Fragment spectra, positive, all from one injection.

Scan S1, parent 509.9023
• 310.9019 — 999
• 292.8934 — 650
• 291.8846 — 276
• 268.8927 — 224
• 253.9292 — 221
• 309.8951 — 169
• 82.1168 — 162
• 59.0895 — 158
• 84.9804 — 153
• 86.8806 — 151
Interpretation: Likely inorganic or metal-containing ion. Retention time: 0.8 min.

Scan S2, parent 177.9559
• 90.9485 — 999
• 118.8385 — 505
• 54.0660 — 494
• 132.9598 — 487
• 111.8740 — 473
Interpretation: Likely inorganic or metal-containing ion. Retention time: 0.9 min.

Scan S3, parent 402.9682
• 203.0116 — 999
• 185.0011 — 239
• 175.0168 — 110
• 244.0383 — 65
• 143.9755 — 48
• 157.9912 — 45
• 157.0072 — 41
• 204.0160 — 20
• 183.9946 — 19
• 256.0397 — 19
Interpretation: Not annotated. Retention time: 0.9 min.

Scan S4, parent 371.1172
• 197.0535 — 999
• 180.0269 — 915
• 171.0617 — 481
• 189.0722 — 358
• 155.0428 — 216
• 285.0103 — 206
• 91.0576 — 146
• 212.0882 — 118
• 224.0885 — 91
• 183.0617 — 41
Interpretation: Tentative formulas, best first: C12H20N4NaO8+ 0.11. Retention time: 0.9 min.

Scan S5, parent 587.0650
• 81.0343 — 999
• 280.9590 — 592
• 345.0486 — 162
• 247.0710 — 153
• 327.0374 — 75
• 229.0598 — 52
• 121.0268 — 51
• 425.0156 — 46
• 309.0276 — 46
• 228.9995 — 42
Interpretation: Likely dTDP-D-glucose, Cc1cn(C2CC(O)C(COP(=O)(O)OP(=O)(O)OC3OC(CO)C(O)C(O)C3O)O2)c(=O)[nH]c1=O or a close isomer (C16H26N2O16P2, [M+Na]+). Likely class: Pyrimidine nucleotides. Retention time: 1.6 min.
Assigned peaks: m/z 81.0343 C5H5O+; m/z 121.0268 C5H6NaO2+; m/z 229.0598 C8H15NaO4P+
Chance of each structure for C16H26N2O16P2 [M+Na]+: 0.78 dTDP-D-glucose, Cc1cn(C2CC(O)C(COP(=O)(O)OP(=O)(O)OC3OC(CO)C(O)C(O)C3O)O2)c(=O)[nH]c1=O; 0.07 Cc1cn(C2CC(O)C(COP(=O)(OC3OC(CO)C(O)C(O)C3O)OP(=O)(O)O)O2)c(=O)[nH]c1=O; 0.04 Cc1cn(C2CC(O)C(COP(=O)(OC(C=O)C(O)C(O)C(O)CO)OP(=O)(O)O)O2)c(=O)[nH]c1=O; 0.11 not listed

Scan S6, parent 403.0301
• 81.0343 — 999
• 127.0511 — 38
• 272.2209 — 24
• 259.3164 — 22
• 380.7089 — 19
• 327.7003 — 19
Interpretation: [M+H]+ of C10H16N2O11P2; best candidate, uncertain: TDP, Cc1cn(C2CC(O)C(COP(=O)(O)OP(=O)(O)O)O2)c(=O)[nH]c1=O. Retention time: 1.6 min.
Assigned peaks: m/z 81.0343 C5H5O+
Chance of each structure for C10H16N2O11P2 [M+H]+: 0.61 TDP, Cc1cn(C2CC(O)C(COP(=O)(O)OP(=O)(O)O)O2)c(=O)[nH]c1=O; 0.19 Thymidine-3',5'-diphosphate, Cc1cn(C2CC(OP(=O)(O)O)C(COP(=O)(O)O)O2)c(=O)[nH]c1=O; 0.03 Cc1cn(C2CC(OP(=O)(O)OP(=O)(O)O)C(CO)O2)c(=O)[nH]c1=O; 0.17 not listed

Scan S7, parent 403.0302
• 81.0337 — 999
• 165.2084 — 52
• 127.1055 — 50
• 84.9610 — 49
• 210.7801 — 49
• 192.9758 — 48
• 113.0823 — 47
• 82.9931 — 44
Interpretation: [M+H]+ of C10H16N2O11P2; best candidate, uncertain: TDP, Cc1cn(C2CC(O)C(COP(=O)(O)OP(=O)(O)O)O2)c(=O)[nH]c1=O. Retention time: 2.7 min.
Assigned peaks: m/z 81.0337 C5H5O+
Chance of each structure for C10H16N2O11P2 [M+H]+: 0.61 TDP, Cc1cn(C2CC(O)C(COP(=O)(O)OP(=O)(O)O)O2)c(=O)[nH]c1=O; 0.21 Thymidine-3',5'-diphosphate, Cc1cn(C2CC(OP(=O)(O)O)C(COP(=O)(O)O)O2)c(=O)[nH]c1=O; 0.18 not listed

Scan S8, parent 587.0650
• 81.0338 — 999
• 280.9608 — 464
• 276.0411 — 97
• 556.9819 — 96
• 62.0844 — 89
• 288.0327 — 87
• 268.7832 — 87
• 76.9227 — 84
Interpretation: [M+Na]+ of C16H26N2O16P2; a weak lead is dTDP-D-glucose, Cc1cn(C2CC(O)C(COP(=O)(O)OP(=O)(O)OC3OC(CO)C(O)C(O)C3O)O2)c(=O)[nH]c1=O or something close to it. Retention time: 3.0 min.
Assigned peaks: m/z 81.0338 C5H5O+; m/z 288.0327 C8H11NNaO9+
Chance of each structure for C16H26N2O16P2 [M+Na]+: 0.61 dTDP-D-glucose, Cc1cn(C2CC(O)C(COP(=O)(O)OP(=O)(O)OC3OC(CO)C(O)C(O)C3O)O2)c(=O)[nH]c1=O; 0.39 not listed

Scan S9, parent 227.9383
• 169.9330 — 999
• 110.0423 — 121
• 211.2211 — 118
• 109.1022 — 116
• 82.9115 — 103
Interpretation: Best ion formula, uncertain: C6H5Cl3NO2+. Retention time: 3.3 min.
Assigned peaks: m/z 169.9330 C4H3Cl3N+ (C2H2O2 lost)

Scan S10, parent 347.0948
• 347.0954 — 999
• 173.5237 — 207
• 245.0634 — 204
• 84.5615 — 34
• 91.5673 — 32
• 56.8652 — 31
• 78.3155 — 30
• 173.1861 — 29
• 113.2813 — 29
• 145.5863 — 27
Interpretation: Best ion formula, uncertain: C12H20NaO10+. A better scan would help confirm this. Retention time: 4.4 min.

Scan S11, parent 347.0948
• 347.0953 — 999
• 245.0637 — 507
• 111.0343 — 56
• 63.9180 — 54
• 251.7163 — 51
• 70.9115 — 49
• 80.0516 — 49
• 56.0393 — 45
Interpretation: Best ion formula, uncertain: C12H20NaO10+. Retention time: 4.8 min.
Assigned peaks: m/z 245.0637 C8H14NaO7+; m/z 347.0953 precursor

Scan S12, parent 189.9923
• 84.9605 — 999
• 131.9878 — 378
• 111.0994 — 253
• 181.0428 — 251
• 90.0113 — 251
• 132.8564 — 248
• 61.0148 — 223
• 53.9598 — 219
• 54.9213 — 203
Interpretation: Likely inorganic or metal-containing ion. Retention time: 5.2 min.

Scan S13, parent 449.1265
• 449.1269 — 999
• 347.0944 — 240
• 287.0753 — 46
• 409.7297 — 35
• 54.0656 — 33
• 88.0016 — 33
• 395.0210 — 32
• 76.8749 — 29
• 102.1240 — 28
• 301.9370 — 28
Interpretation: Best ion formula, uncertain: C16H26NaO13+. Retention time: 5.4 min.

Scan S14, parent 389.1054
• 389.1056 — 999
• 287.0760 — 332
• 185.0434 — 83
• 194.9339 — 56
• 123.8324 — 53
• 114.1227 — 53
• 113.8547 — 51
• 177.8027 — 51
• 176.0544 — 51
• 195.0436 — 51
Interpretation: Best ion formula, uncertain: C14H22NaO11+. A better scan would help confirm this. Retention time: 6.2 min.

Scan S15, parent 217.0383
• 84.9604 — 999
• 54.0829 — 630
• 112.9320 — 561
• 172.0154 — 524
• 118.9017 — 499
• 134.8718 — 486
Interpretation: Likely inorganic or metal-containing ion. Retention time: 7.3 min.

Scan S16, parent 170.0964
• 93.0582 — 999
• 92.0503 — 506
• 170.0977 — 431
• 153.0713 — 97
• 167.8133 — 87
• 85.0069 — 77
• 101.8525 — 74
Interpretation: Composition C12H12N+; not identified further. Likely class: Benzene and substituted derivatives. A better scan would help confirm this. Retention time: 13.8 min.
Assigned peaks: m/z 92.0503 C6H6N+ (C6H6 lost); m/z 93.0582 C6H7N+•; m/z 170.0977 precursor

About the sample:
MS platform: Thermo Fusion
Material: metabolite standards
Run type: standard
Title: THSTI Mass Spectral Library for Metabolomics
